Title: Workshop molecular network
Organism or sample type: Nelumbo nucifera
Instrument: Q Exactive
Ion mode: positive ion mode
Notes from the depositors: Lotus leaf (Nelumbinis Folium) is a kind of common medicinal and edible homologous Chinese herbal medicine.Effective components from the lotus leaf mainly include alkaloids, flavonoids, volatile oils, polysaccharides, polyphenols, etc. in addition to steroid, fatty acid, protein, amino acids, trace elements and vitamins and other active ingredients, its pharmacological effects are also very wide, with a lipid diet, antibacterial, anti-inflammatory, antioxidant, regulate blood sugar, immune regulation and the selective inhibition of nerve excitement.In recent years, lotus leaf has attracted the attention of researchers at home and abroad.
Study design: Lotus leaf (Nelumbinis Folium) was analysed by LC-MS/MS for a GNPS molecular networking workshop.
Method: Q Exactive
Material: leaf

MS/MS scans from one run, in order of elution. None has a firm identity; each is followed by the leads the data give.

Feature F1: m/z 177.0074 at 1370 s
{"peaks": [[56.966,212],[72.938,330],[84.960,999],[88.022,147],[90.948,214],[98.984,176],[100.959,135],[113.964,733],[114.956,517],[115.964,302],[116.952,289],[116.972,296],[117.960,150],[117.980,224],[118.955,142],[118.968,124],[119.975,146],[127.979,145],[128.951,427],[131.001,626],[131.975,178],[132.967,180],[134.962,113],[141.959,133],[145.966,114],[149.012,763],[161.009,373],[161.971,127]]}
Reads as inorganic or metal-containing ion.

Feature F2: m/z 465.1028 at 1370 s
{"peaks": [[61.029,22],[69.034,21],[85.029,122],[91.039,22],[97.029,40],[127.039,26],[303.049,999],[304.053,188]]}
Composition C21H21O12+; not identified further.

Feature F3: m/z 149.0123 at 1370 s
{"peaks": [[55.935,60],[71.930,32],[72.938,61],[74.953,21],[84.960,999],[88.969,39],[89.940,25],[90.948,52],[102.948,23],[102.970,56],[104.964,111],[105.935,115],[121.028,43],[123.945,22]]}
Reads as inorganic or metal-containing ion.

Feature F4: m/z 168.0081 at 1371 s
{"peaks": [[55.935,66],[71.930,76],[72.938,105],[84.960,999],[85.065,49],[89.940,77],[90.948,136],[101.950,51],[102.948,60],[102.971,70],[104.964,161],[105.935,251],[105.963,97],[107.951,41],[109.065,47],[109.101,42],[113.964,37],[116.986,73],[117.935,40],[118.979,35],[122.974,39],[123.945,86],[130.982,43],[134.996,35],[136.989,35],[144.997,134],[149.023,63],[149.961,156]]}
Reads as inorganic or metal-containing ion.

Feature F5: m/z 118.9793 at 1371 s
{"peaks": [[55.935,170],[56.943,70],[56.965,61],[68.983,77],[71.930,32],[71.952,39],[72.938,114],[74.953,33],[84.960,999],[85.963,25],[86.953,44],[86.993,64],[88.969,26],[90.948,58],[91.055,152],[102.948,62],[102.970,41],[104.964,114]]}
Reads as inorganic or metal-containing ion.

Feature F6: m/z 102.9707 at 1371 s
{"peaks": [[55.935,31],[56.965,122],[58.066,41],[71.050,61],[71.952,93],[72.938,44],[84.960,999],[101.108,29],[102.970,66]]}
Reads as inorganic or metal-containing ion.

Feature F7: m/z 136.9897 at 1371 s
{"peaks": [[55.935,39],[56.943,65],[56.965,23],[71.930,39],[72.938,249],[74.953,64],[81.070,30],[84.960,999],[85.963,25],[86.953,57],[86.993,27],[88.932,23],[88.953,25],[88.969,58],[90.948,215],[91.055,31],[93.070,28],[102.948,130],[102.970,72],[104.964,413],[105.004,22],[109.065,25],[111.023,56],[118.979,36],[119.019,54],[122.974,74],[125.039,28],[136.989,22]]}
Reads as inorganic or metal-containing ion.

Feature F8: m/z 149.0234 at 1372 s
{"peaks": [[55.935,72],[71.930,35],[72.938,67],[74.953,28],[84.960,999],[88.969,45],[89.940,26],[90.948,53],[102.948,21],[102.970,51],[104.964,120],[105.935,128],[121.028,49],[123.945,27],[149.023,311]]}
Composition C8H5O3+; not identified further. May be an in-source fragment. Some main peaks are unassigned, so the spectrum may be mixed.

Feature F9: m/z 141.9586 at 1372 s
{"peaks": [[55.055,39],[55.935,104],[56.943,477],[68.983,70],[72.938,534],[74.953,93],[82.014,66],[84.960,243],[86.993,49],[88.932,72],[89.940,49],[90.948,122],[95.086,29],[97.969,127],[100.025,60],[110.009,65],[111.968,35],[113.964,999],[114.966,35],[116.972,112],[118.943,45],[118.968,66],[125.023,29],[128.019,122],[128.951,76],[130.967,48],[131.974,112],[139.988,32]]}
Reads as inorganic or metal-containing ion.

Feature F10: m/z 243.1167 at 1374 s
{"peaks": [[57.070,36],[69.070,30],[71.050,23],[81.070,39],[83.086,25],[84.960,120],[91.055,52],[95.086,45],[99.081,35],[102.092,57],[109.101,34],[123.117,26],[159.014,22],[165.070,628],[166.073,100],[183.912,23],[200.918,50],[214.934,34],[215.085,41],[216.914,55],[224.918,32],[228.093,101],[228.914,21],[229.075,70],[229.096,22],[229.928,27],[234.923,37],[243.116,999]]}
[M+H-H2O]+ of C19H16O; best candidate, uncertain: Triphenylmethanol, OC(c1ccccc1)(c1ccccc1)c1ccccc1.
Assigned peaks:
  91.055 C7H7+
  165.070 C13H9+ (C6H6 lost)
  215.085 C17H11+ (C2H4 lost)
  228.093 C18H12+•
  243.116 C19H15+ precursor
Ranked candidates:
  Triphenylmethanol, OC(c1ccccc1)(c1ccccc1)c1ccccc1 as [M+H-H2O]+, p=0.56
  9-phenyl-9H-fluorene, c1ccc(C2c3ccccc3-c3ccccc32)cc1 as [M+H]+, p=0.03
  other, p=0.41

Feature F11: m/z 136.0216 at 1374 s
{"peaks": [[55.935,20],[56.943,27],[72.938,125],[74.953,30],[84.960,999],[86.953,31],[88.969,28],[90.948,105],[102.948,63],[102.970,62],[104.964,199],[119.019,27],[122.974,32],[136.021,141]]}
Reads as inorganic or metal-containing ion.

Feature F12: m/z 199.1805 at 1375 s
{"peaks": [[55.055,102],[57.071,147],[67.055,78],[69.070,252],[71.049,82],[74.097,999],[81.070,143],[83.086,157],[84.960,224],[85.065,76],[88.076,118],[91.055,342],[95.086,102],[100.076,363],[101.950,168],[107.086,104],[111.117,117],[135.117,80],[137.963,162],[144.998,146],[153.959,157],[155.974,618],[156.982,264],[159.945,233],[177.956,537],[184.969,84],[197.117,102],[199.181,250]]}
Ion formula probably C11H23N2O+. The call may need more than this one scan.
Assigned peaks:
  55.055 C4H7+
  57.071 C4H9+
  67.055 C5H7+
  69.070 C5H9+
  71.049 C4H7O+
  74.097 C4H12N+
  81.070 C6H9+
  83.086 C6H11+
  85.065 C5H9O+
  88.076 C4H10NO+
  91.055 C7H7+
  95.086 C7H11+
  100.076 C5H10NO+ (C6H13N lost)
  107.086 C8H11+ (C3H12N2O lost)
  111.117 C8H15+ (C3H8N2O lost)
  135.117 C10H15+ (CH8N2O lost)
  199.181 C11H23N2O+ precursor
Ranked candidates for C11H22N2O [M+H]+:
  3-cyclohexyl-1,1-diethylurea, CCN(CC)C(=O)NC1CCCCC1, p=0.23
  other, p=0.77

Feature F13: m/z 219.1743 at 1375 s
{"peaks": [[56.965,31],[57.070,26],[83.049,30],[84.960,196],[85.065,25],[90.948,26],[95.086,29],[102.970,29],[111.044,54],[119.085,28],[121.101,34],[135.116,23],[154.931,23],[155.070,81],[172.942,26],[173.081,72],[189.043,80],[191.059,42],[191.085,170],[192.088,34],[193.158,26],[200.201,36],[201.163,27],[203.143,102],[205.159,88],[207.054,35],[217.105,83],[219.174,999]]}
Composition C15H23O+; not identified further.

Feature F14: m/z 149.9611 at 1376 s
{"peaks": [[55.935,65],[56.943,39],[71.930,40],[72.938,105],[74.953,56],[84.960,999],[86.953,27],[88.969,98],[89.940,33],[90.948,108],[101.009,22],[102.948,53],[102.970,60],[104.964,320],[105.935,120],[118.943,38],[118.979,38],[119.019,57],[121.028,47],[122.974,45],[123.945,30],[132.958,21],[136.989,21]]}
Reads as inorganic or metal-containing ion.

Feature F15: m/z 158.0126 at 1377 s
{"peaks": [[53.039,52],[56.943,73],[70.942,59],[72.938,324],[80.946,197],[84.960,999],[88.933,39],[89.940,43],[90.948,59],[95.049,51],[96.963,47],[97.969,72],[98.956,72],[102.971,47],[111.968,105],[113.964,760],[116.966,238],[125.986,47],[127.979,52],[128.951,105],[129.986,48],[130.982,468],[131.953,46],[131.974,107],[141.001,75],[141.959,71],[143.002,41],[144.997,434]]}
Reads as inorganic or metal-containing ion.

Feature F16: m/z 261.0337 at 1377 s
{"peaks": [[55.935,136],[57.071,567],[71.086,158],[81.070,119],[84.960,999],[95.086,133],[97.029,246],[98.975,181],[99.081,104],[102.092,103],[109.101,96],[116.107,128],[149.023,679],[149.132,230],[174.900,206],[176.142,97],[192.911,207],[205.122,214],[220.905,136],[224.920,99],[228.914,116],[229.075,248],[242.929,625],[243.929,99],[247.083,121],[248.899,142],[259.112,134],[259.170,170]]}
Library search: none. No confident formula.

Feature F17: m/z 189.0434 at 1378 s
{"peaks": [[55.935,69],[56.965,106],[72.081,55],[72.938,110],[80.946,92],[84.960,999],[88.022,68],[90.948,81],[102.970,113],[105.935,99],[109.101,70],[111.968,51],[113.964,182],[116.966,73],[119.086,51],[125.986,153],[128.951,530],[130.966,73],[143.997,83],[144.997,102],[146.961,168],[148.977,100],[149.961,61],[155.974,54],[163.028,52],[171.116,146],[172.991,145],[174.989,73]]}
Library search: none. No confident formula. Fragments with one fitting formula: 72.081 C4H10N+.

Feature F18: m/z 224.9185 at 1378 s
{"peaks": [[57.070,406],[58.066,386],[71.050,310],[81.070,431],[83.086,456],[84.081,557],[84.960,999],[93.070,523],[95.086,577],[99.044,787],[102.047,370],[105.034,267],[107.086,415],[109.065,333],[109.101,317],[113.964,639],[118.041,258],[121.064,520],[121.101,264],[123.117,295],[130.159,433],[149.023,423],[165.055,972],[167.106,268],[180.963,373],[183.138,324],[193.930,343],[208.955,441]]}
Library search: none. No confident formula.

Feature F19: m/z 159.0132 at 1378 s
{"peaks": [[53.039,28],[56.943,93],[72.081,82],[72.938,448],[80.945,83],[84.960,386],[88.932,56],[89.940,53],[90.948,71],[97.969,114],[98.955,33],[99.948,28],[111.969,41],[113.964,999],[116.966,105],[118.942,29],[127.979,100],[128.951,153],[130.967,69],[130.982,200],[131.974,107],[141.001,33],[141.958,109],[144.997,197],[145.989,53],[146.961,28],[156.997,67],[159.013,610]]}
Reads as inorganic or metal-containing ion.
